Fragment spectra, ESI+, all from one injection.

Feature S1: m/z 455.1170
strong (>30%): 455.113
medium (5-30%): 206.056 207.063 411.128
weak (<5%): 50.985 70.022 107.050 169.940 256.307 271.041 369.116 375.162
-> Mass differences fit CO2 to 411.128, SO3 to 375.162. Fragments with one fitting formula: 107.050 C7H7O+. It comes off at 2.6 min.

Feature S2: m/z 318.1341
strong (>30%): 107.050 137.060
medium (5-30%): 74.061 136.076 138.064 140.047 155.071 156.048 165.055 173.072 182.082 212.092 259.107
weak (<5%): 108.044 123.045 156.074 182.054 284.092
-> Tentative formulas, best first: C17H20NO5+, score 0.92. The first would be C17H19NO5 as [M+H]+. Under C17H20NO5+: assigned ions: 212.092 C10H14NO4+, 182.082 C9H12NO3+, 165.055 C9H9O3+, 155.071 C8H11O3+, 137.060 C8H9O2+, 136.076 C8H10NO+, 123.045 C7H7O2+, 107.050 C7H7O+, 74.061 C3H8NO+. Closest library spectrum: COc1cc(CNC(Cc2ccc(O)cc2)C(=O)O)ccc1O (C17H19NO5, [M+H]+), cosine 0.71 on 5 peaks; too weak to name it. It comes off at 2.6 min.

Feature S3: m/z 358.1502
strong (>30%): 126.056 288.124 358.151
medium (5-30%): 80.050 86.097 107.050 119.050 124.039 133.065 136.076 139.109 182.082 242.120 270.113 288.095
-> Best ion formula, uncertain: C16H24NO8+. It comes off at 2.6 min.
Ranked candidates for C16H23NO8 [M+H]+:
- Bakankoside, C=CC1C(OC2OC(CO)C(O)C(O)C2O)OC=C2C(=O)NCCC21 (0.18)
- not listed (0.82)
Assigned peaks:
- 358.151 precursor
- 182.082 C9H12NO3+
- 136.076 C8H10NO+
- 133.065 C9H9O+
- 126.056 C6H8NO2+
- 124.039 C6H6NO2+
- 119.050 C8H7O+
- 107.050 C7H7O+
- 86.097 C5H12N+
- 80.050 C5H6N+

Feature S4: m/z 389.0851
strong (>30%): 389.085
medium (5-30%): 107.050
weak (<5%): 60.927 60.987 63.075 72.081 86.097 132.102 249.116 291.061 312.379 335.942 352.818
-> Fragments with one fitting formula: 132.102 C6H14NO2+, 107.050 C7H7O+, 86.097 C5H12N+, 72.081 C4H10N+. It comes off at 2.6 min.

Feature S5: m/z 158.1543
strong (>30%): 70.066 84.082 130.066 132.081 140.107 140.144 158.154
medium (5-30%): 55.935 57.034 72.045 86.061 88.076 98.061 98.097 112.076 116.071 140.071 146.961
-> Ion C9H20NO+, likely [M+H]+ of C9H19NO; structure open. It comes off at 2.6 min.

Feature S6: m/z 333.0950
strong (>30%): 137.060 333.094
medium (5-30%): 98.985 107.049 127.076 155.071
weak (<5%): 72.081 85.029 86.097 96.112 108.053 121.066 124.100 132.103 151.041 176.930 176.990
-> Best ion formula, uncertain: C15H18NaO7+. It comes off at 2.7 min.
Assigned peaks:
- 333.094 precursor
- 155.071 C8H11O3+
- 137.060 C8H9O2+
- 127.076 C7H11O2+
- 107.049 C7H7O+
- 85.029 C4H5O2+

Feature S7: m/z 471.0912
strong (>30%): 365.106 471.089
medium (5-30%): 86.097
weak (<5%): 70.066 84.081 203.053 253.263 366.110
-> Fragments with one fitting formula: 86.097 C5H12N+, 84.081 C5H10N+, 70.066 C4H8N+. It comes off at 2.7 min.

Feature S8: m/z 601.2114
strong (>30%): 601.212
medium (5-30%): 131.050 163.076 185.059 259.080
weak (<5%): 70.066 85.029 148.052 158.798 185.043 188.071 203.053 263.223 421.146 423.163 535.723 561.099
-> Fragments with one fitting formula: 85.029 C4H5O2+, 70.066 C4H8N+. It comes off at 2.7 min.

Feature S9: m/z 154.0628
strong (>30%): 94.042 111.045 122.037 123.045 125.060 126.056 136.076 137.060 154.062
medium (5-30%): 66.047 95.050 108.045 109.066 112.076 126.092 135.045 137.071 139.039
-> Mass differences fit CH4O to 122.037, C2H4O2 to 94.042. Tentative formulas, best first: C4H13NO3P+, score 0.58. The first would be C4H12NO3P as [M+H]+. It comes off at 2.7 min.

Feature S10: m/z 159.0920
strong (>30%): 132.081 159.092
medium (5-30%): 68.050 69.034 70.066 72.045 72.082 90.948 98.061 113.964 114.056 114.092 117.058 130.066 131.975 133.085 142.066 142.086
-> Ion C10H11N2+, likely [M+H]+ of C10H10N2; structure open. It comes off at 2.7 min.
Ranked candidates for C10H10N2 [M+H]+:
- 1,5-Naphthalenediamine, Nc1cccc2c(N)cccc12 (0.34)
- not listed (0.66)
Assigned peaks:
- 159.092 precursor
- 142.066 C10H8N+
- 132.081 C9H10N+
- 130.066 C9H8N+
- 117.058 C8H7N+•
- 70.066 C4H8N+
- 68.050 C4H6N+

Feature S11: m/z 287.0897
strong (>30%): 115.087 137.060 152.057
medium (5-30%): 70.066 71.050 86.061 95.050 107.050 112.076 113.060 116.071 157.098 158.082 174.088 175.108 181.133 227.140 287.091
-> Fragments with one fitting formula: 174.088 C6H12N3O3+, 158.082 C7H12NO3+, 157.098 C7H13N2O2+, 116.071 C5H10NO2+, 115.087 C5H11N2O+, 113.060 C6H9O2+, 112.076 C6H10NO+, 107.050 C7H7O+, 95.050 C6H7O+, 86.061 C4H8NO+, 71.050 C4H7O+, 70.066 C4H8N+. It comes off at 2.7 min.

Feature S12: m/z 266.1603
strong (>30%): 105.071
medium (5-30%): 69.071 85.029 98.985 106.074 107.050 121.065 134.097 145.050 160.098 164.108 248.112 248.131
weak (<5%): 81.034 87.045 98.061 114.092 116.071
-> Best ion formula, uncertain: C11H24NO6+. It comes off at 2.7 min.
Assigned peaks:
- 164.108 C10H14NO+
- 160.098 C7H14NO3+
- 145.050 C6H9O4+
- 121.065 C8H9O+
- 107.050 C7H7O+
- 105.071 C8H9+
- 85.029 C4H5O2+
- 69.071 C5H9+

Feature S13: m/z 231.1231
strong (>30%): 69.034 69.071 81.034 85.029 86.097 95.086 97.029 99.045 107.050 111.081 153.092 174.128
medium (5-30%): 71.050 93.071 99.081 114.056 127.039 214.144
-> Mass differences fit C5H8O4 to 99.081, C6H10O5 to 69.071. Fragments with one fitting formula: 153.092 C9H13O2+, 127.039 C6H7O3+, 111.081 C7H11O+, 99.081 C6H11O+, 99.045 C5H7O2+, 97.029 C5H5O2+, 95.086 C7H11+, 93.071 C7H9+, 86.097 C5H12N+, 85.029 C4H5O2+, 81.034 C5H5O+, 71.050 C4H7O+, 69.034 C4H5O+. It comes off at 2.7 min.

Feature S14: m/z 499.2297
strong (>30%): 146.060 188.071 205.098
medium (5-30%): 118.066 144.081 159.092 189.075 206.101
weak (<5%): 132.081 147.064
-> Fragments with one fitting formula: 146.060 C9H8NO+, 144.081 C10H10N+, 118.066 C8H8N+. It comes off at 2.7 min.

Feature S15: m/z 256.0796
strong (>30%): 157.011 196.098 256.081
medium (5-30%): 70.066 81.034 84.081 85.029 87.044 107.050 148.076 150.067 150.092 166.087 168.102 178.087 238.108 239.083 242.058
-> Tentatively CC(C)C(NC(=O)C(O)CC(=O)O)C(=O)O (C9H15NO6, [M+Na]+). This ion alone may not settle the call. It comes off at 2.7 min.
Assigned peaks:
- 256.081 precursor
- 157.011 C4H6NaO5+
- 107.050 C7H7O+
- 87.044 C4H7O2+
- 85.029 C4H5O2+
- 84.081 C5H10N+
- 81.034 C5H5O+
- 70.066 C4H8N+

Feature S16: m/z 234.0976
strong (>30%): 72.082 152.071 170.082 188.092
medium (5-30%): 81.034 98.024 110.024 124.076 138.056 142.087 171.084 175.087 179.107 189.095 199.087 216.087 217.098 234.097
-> [M+H]+ of C9H15NO6; a weak lead is CC(C)C(NC(=O)C(O)CC(=O)O)C(=O)O or something close to it. It comes off at 2.7 min.
Ranked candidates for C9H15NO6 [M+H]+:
- CC(C)C(NC(=O)C(O)CC(=O)O)C(=O)O (0.33)
- CC(C)C(NC(=O)CC(O)C(=O)O)C(=O)O (0.15)
- not listed (0.52)
Assigned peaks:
- 234.097 precursor
- 216.087 C9H14NO5+
- 188.092 C8H14NO4+
- 170.082 C8H12NO3+
- 152.071 C8H10NO2+
- 142.087 C7H12NO2+
- 138.056 C7H8NO2+
- 124.076 C7H10NO+
- 110.024 C5H4NO2+
- 98.024 C4H4NO2+
- 81.034 C5H5O+
- 72.082 C4H10N+

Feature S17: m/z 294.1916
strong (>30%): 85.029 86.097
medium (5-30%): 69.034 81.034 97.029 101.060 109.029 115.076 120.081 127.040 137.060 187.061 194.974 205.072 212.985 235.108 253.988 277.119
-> Fragments with one fitting formula: 115.076 C6H11O2+, 101.060 C5H9O2+, 86.097 C5H12N+, 85.029 C4H5O2+, 81.034 C5H5O+. Tentative formulas, best first: C13H28NO6+, score 0.41. It comes off at 2.8 min.

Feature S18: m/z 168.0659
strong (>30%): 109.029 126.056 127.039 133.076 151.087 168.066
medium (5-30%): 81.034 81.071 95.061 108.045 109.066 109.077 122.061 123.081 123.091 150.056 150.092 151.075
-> Composition C8H10NO3+; not identified further. It comes off at 2.8 min.
Assigned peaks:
- 168.066 precursor
- 150.056 C8H8NO2+
- 127.039 C6H7O3+
- 126.056 C6H8NO2+
- 122.061 C7H8NO+
- 109.066 C7H9O+
- 109.029 C6H5O2+
- 108.045 C6H6NO+
- 81.071 C6H9+
- 81.034 C5H5O+

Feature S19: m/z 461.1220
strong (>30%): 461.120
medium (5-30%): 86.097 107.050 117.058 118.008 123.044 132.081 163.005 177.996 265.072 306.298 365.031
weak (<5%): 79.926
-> Fragments with one fitting formula: 132.081 C9H10N+, 123.044 C7H7O2+, 107.050 C7H7O+, 86.097 C5H12N+. It comes off at 2.8 min.

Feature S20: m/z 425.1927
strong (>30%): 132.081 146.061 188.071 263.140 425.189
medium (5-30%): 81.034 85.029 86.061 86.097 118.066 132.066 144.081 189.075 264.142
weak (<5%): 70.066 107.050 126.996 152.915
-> Mass differences fit C6H10O5 to 263.140. Tentative formulas, best first: C20H29N2O8+, score 0.54. The first would be C20H28N2O8 as [M+H]+. Under C20H29N2O8+: fragment formulas: 263.140 C14H19N2O3+, 188.071 C11H10NO2+, 146.061 C9H8NO+, 144.081 C10H10N+, 132.081 C9H10N+, 132.066 C5H10NO3+, 118.066 C8H8N+, 107.050 C7H7O+, 86.097 C5H12N+, 86.061 C4H8NO+, 85.029 C4H5O2+, 81.034 C5H5O+, 70.066 C4H8N+. It comes off at 2.8 min.

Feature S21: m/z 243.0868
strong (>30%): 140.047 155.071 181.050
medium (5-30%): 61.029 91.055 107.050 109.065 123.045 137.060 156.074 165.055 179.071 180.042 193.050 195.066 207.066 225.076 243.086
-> [M+H]+ of C11H14O6; a weak lead is 2,3-dihydroxy-1-(4-hydroxy-3,5-dimethoxyphenyl)propan-1-one, COc1cc(C(=O)C(O)CO)cc(OC)c1O or something close to it. Likely class: Organooxygen compounds. It comes off at 2.8 min.
Ranked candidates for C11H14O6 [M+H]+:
- 2,3-dihydroxy-1-(4-hydroxy-3,5-dimethoxyphenyl)propan-1-one, COc1cc(C(=O)C(O)CO)cc(OC)c1O (0.29)
- methyl 2-hydroxy-2-(4-hydroxy-3,5-dimethoxyphenyl)acetate, COC(=O)C(O)c1cc(OC)c(O)c(OC)c1 (0.04)
- not listed (0.67)
Assigned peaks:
- 243.086 precursor
- 207.066 C11H11O4+
- 195.066 C10H11O4+
- 193.050 C10H9O4+
- 181.050 C9H9O4+
- 180.042 C9H8O4+•
- 179.071 C10H11O3+
- 165.055 C9H9O3+
- 155.071 C8H11O3+
- 140.047 C7H8O3+•
- 137.060 C8H9O2+
- 123.045 C7H7O2+
- 109.065 C7H9O+
- 107.050 C7H7O+
- 91.055 C7H7+
- 61.029 C2H5O2+

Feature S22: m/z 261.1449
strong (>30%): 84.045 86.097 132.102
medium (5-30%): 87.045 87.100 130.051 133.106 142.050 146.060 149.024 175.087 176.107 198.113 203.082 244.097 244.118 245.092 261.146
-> [M+H]+ of C11H20N2O5; a weak lead is 2-[[(4S)-4-amino-4-carboxybutanoyl]amino]hexanoic acid, CCCCC(NC(=O)CCC(N)C(=O)O)C(=O)O or something close to it. It comes off at 2.8 min.
Ranked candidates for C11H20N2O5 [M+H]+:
- gamma-Glutamylleucine, CC(C)CC(NC(=O)CCC(N)C(=O)O)C(=O)O (0.30)
- gamma-Glu-Ile, CCC(C)C(NC(=O)CCC(N)C(=O)O)C(=O)O (0.15)
- 2-[[(4S)-4-amino-4-carboxybutanoyl]amino]hexanoic acid, CCCCC(NC(=O)CCC(N)C(=O)O)C(=O)O (0.08)
- not listed (0.47)
Assigned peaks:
- 261.146 precursor
- 198.113 C10H16NO3+
- 175.087 C10H11N2O+
- 146.060 C9H8NO+
- 142.050 C6H8NO3+
- 132.102 C6H14NO2+
- 130.051 C5H8NO3+
- 87.045 C4H7O2+
- 86.097 C5H12N+
- 84.045 C4H6NO+

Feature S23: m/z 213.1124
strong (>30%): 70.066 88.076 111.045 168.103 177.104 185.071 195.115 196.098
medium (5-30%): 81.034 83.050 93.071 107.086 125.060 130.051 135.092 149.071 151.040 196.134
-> Fragments with one fitting formula: 135.092 C8H11N2+, 125.060 C7H9O2+, 111.045 C6H7O2+, 107.086 C8H11+, 93.071 C7H9+, 88.076 C4H10NO+, 83.050 C5H7O+, 81.034 C5H5O+. It comes off at 2.8 min.

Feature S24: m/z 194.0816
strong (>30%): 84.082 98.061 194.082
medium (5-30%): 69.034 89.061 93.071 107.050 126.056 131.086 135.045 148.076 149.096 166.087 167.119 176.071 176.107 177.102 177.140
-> Composition C10H12NO3+; not identified further. It comes off at 2.8 min.

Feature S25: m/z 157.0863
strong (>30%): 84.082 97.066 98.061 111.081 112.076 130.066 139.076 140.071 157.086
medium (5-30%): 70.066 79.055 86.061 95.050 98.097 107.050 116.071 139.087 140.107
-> Mass differences fit H2O to 139.076, CH2O2 to 111.081, C2H4O2 to 97.066. Fragments with one fitting formula: 139.076 C8H11O2+, 116.071 C5H10NO2+, 112.076 C6H10NO+, 111.081 C7H11O+, 98.061 C5H8NO+, 97.066 C6H9O+, 95.050 C6H7O+, 86.061 C4H8NO+, 84.082 C5H10N+, 79.055 C6H7+. It comes off at 2.8 min.

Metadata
Species: Cyrtopodium glutiniferum
Acquired on: Q Exactive Plus
Preparation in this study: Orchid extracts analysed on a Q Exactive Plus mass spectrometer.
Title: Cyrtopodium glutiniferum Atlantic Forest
